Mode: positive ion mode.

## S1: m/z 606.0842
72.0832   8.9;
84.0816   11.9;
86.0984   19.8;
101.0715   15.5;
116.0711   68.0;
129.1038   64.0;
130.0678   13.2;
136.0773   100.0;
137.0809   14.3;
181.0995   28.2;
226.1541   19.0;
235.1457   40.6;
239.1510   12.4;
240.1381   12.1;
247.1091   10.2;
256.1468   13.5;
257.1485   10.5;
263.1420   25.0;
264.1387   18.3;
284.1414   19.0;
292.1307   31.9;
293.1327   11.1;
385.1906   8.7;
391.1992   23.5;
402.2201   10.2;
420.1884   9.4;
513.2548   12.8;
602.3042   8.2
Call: Low-mass fragments fit 116.0711 C5H10NO2+, 101.0715 C4H9N2O+, 84.0816 C5H10N+. RT = 231 s

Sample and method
Source given for the study: food fermentation metagenome
MS platform: maXis
Preparation in this study: Standard ethanol extraction; C18 reversed-phase UHPLC on a Bruker maXis Impact, positive polarity LC-MS/MS.
Method: C18 RP-UHPLC, positive, maXis Impact
Extract: ethanol
Food category: Cheese_buffalo_curd
Material: sarro di bufala cheese
Data set: GFOP - Food - Plate7 cheese
